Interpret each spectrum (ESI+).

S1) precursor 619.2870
>25%	283.020 / 337.275 [C21H37O3+] / 540.008
<25%	619.287 [C27H49NaO12P+ precursor] / 558.018 / 477.991 / 338.279 / 475.995 / 455.991 / 393.969 / 284.023 / 415.973 / 413.974 / 541.011
Annotation: Likely the lipid LPI 18:2 (C27H49O12P, [M+Na]+). Estimated probability 0.79. Retention 390 s.

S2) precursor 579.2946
>25%	155.011 [C3H8O5P+] / 337.273 [C21H37O3+] / 263.238 [C18H31O+]
<25%	98.985 [H4O4P+] / 245.227 [C18H29+] / 317.063 [C9H18O10P+] / 109.101 [C8H13+] / 338.276 / 95.087 [C7H11+] / 81.071 / 264.239 / 123.115 / 135.117 / 149.133
Annotation: Ion formula probably C27H48O11P+. Likely class: Glycerophospholipids. Estimated probability 0.80. Retention 396 s.

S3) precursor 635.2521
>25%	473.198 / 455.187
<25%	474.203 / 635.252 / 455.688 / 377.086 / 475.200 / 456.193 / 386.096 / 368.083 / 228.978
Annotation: Precursor loses C6H10O5 to 473.198, C6H12O6 to 455.187. Retention 397 s.

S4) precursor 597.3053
>25%	337.275 [C21H37O3+]
<25%	338.278 / 155.010 [C3H8O5P+] / 263.238 [C18H31O+] / 98.984 [H4O4P+] / 261.037 [C6H14O9P+] / 173.022 / 335.076 / 339.281 / 95.086 / 109.101 / 123.117
Annotation: A weak lead: LPI 18:2, C27H49O12P, [M+H]+. Estimated probability 0.67. Retention 398 s.

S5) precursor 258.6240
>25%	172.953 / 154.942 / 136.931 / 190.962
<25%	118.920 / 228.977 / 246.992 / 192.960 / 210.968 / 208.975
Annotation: Reads as inorganic or metal-containing ion. Estimated probability 0.80. Retention 402 s.

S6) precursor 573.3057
>25%	313.275 [C19H37O3+]
<25%	314.279 / 155.011 [C3H8O5P+] / 239.238 / 173.021 / 98.984 / 261.038 / 315.282 / 335.074
Annotation: Likely the lipid LPI 16:0 (C25H49O12P, [M+H]+). Estimated probability 0.90. Retention 408 s.

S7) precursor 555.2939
>25%	155.011 [C3H8O5P+] / 313.275 [C19H37O3+]
<25%	239.237 [C16H31O+] / 98.985 [H4O4P+] / 314.278 / 317.064 [C9H18O10P+] / 393.241 [C19H38O6P+ (C6H10O5 lost)] / 156.015 / 401.288 / 123.118 / 95.086 / 473.196 / 243.026
Annotation: Likely the lipid LPI 16:0 (C25H49O12P, [M+H-H2O]+). Estimated probability 0.74. Retention 408 s.

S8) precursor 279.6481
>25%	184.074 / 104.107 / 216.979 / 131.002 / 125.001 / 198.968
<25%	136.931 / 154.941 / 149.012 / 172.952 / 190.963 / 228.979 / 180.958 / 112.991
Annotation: Unknown. Retention 411 s.

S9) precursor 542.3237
>25%	483.249 [C23H41NaO7P+ (C3H9N lost)] / 104.107 [C5H14NO+] / 484.254
<25%	542.324 [C26H50NNaO7P+ precursor] / 337.276 [C21H37O3+] / 146.981 [C2H5NaO4P+] / 502.330 / 473.197 / 184.075 / 337.208 / 485.258 / 86.097 [C5H12N+] / 539.817 / 240.099
Annotation: Likely formula C26H50NO7P ([M+Na]+, ion C26H50NNaO7P+). Likely class: Glycerophospholipids. Estimated probability 0.97. Retention 411 s.

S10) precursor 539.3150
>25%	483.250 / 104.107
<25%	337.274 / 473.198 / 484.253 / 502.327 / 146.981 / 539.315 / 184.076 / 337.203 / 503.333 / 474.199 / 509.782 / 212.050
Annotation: Precursor loses C4H8 to 483.250. Fragments with one fitting formula: 104.107 C5H14NO+. Retention 412 s.

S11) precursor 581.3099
>25%	155.011 [C3H8O5P+]
<25%	339.290 [C21H39O3+] / 265.255 / 98.984 [H4O4P+] / 340.296 / 247.244 / 121.101 [C9H13+] / 243.028 / 95.085 [C7H11+] / 317.070 / 427.310 / 449.199 / 135.117 [C10H15+] / 444.195
Annotation: A weak lead: LPI 18:1, C27H51O12P, [M+H-H2O]+. This scan alone may not settle the call. Estimated probability 0.51. Retention 419 s.

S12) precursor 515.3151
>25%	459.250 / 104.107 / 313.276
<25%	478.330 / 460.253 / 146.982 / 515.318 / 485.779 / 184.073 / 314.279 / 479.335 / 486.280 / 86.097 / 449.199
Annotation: Precursor loses C4H8 to 459.250. Fragments with one fitting formula: 104.107 C5H14NO+, 86.097 C5H12N+. Retention 422 s.

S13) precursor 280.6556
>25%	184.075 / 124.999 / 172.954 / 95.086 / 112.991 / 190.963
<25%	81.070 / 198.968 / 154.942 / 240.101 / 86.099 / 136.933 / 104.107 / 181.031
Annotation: Reads as inorganic or metal-containing ion. This scan alone may not settle the call. Estimated probability 0.70. Retention 425 s.

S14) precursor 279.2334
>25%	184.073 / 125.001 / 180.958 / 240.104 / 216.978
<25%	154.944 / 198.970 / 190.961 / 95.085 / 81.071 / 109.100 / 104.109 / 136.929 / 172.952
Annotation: Fragments with one fitting formula: 95.085 C7H11+, 81.071 C6H9+. Retention 426 s.

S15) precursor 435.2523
>25%	337.275 [C21H37O3+ (H3PO4 lost)] / 155.011 [C3H8O5P+] / 98.984 [H4O4P+]
<25%	263.238 [C18H31O+ (C3H9O6P lost)] / 338.279 / 95.085 [C7H11+] / 173.022 [C3H10O6P+] / 109.100 [C8H13+] / 81.070 [C6H9+] / 245.227 [C18H29+ (C3H11O7P lost)] / 133.102 [C10H13+] / 147.116 [C11H15+] / 161.133 [C12H17+] / 123.115
Annotation: A weak lead: LPA 18:2, C21H39O7P, [M+H]+. Estimated probability 0.58. Retention 431 s.

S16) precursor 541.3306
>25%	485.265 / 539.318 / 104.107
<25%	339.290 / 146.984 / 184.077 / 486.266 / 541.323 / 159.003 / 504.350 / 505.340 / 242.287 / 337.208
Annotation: Precursor loses C4H8 to 485.265. Fragments with one fitting formula: 104.107 C5H14NO+. Retention 434 s.

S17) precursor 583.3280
>25%	155.010 [C3H8O5P+] / 341.305 [C21H41O3+]
<25%	98.984 [H4O4P+] / 342.308 / 317.068 / 267.272 / 421.265 / 95.087 [C7H11+] / 109.027 / 429.322 / 156.014 / 268.263 / 71.087 / 154.980
Annotation: Likely the lipid LPI 18:0 (C27H53O12P, [M+H-H2O]+). Estimated probability 0.78. Retention 446 s.

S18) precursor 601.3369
>25%	341.306 [C21H41O3+]
<25%	342.310 / 155.011 [C3H8O5P+] / 335.075 / 261.038 / 98.985 / 173.021 / 267.269 / 343.311
Annotation: Likely the lipid LPI 18:0 (C27H53O12P, [M+H]+). Estimated probability 0.78. Retention 446 s.

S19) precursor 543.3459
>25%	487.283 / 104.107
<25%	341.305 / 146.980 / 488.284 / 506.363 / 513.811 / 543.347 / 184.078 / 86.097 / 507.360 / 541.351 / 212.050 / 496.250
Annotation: Ion formula probably C24H52N2O9P+. Another ion of the same compound would help confirm this. Some main peaks are unassigned, so the spectrum may be mixed. Retention 461 s.

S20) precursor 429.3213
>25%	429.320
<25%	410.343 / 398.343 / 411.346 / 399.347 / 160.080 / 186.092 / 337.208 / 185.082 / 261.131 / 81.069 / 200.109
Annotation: Ion formula C24H45O6+; adduct and structure open. This scan alone may not settle the call. Retention 468 s.

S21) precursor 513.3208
>25%	341.306 [C21H41O3+ (C3H9O6P lost)]
<25%	342.311 / 155.011 [C3H8O5P+] / 98.985 [H4O4P+] / 343.313 / 173.022 / 267.271
Annotation: Likely the lipid LPG 18:0 (C24H49O9P, [M+H]+). Estimated probability 0.74. Retention 471 s.

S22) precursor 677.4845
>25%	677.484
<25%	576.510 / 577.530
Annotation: Ion formula probably C34H70NaO11+. Another ion of the same compound would help confirm this. Retention 507 s.

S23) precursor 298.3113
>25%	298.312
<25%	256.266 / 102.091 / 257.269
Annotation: Ion formula C19H40NO+; adduct and structure open. This scan alone may not settle the call. Retention 557 s.

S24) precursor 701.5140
>25%	575.506 [C37H67O4+ (C2H7O4P lost)] / 576.510 [C37H68O4+•] / 603.537 [C39H71O4+ (H3PO4 lost)] / 601.525 / 600.507
<25%	263.240 / 313.275 [C19H37O3+] / 573.493 / 602.525 / 604.549 / 337.280 / 577.514 / 183.041 [C5H12O5P+] / 95.086 [C7H11+]
Annotation: [M+H]+ of C39H73O8P; a weak lead is CCCCCC=CCC=CCCCCCCCC(=O)OCC(COP(=O)(O)OCC)OC(=O)CCCCCCCCCCCCCCC or something close to it. Likely class: Glycerophospholipids. Estimated probability 0.52. Retention 564 s.
Ranked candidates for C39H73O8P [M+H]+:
  1-palmitoyl-2-linoleoyl-glycero-3-phosphoethanol, CCCCCC=CCC=CCCCCCCCC(=O)OC(COC(=O)CCCCCCCCCCCCCCC)COP(=O)(O)OCC (0.30)
  CCCCCC=CCC=CCCCCCCCC(=O)OCC(COP(=O)(O)OCC)OC(=O)CCCCCCCCCCCCCCC (0.14)
  CCCCCC=CCC=CCCCCCCCCCC(=O)OC(COC(=O)CCCCCCCCCCCCC)COP(=O)(O)OCC (0.04)
  CCCCCCCC=CCCCCCCCC(=O)OCC(COP(=O)(O)OCC)OC(=O)CCCCCCCC=CCCCCCCC (0.03)
  something else (0.49)

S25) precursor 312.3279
>25%	312.327 [C20H42NO+ precursor]
<25%	88.076 [C4H10NO+] / 310.314
Annotation: Ion formula probably C20H42NO+. Estimated probability 0.69. Retention 566 s.
Ranked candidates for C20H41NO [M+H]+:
  4-hexadecylmorpholine, CCCCCCCCCCCCCCCCN1CCOCC1 (0.14)
  something else (0.86)

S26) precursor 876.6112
>25%	262.254 [C18H32N+] / 534.490 [C34H64NO3+] / 516.480 [C34H62NO2+]
<25%	535.494 / 858.596 [C46H84NO13+ (H2O lost)] / 517.484 / 263.257 / 696.542 [C40H74NO8+ (C6H12O6 lost)] / 518.494 [C34H64NO2+] / 504.481 [C33H62NO2+] / 280.265 [C18H34NO+] / 859.602 [C46H85NO13+•] / 272.260 [C16H34NO2+] / 697.546
Annotation: A weak lead: Hex2Cer 34:2;O3, C46H85NO14, [M+H]+. Estimated probability 0.68. Retention 566 s.

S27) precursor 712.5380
>25%	260.238 [C18H30N+] / 575.505 [C37H67O4+ (C3H7NO5 lost)] / 589.527 / 532.473 [C34H62NO3+ (C6H12O6 lost)]
<25%	514.468 / 576.511 / 261.239 / 248.241 / 278.248 [C18H32NO+] / 533.474 / 573.492 [C37H65O4+ (C3H9NO5 lost)] / 231.211 [C17H27+] / 590.533 / 516.480 [C34H62NO2+ (C6H12O7 lost)]
Annotation: A weak lead: HexCer 34:3;O3, C40H73NO9, [M+H]+. Estimated probability 0.68. Retention 576 s.

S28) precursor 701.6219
>25%	575.504 [C37H67O4+ (C7H14N2 lost)] / 384.328 [C26H42NO+] / 401.354 [C26H45N2O+] / 576.508 / 601.517 [C39H69O4+ (C5H12N2 lost)] / 385.330
<25%	665.600 [C44H77N2O2+ (2 H2O lost)] / 402.355 / 263.237 [C18H31O+] / 603.534 [C39H71O4+ (C5H10N2 lost)] / 602.526 / 699.471 / 155.012 / 600.508 [C39H68O4+•]
Annotation: Ion formula probably C44H81N2O4+. Estimated probability 0.52. Retention 578 s.
Ranked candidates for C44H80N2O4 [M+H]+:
  CCCCCCC(O)CCCCCCCCCCC(=O)NCc1cccc(CNC(=O)CCCCCCCCCCC(O)CCCCCC)c1 (0.14)
  CCCCCCC(O)CCCCCCCCCCC(=O)NCc1ccc(CNC(=O)CCCCCCCCCCC(O)CCCCCC)cc1 (0.08)
  something else (0.78)

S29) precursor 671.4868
>25%	671.487 [C39H68NaO7+ precursor] / 575.507 [C37H67O4+ (C2HNaO3 lost)]
<25%	669.432 / 335.223 [C20H31O4+] / 391.246 / 669.938 / 573.493 / 576.512 / 313.275 [C19H37O3+] / 574.492 / 392.246 / 109.103 / 239.238 [C16H31O+] / 577.513
Annotation: Ion formula probably C39H68NaO7+. Retention 592 s.

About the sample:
Source given for the study: food metagenome
MS platform: maXis
Study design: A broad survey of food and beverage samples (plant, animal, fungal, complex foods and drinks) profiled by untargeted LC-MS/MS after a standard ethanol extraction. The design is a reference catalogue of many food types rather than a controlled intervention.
Setting: solid material, frozen
Method: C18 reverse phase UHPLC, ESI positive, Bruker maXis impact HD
Food category: food_source_plant
Extract: ethanol-water (19:1)
Material: Pecans
Title: GFOP - Food - Beverage - Data set 1
Keywords: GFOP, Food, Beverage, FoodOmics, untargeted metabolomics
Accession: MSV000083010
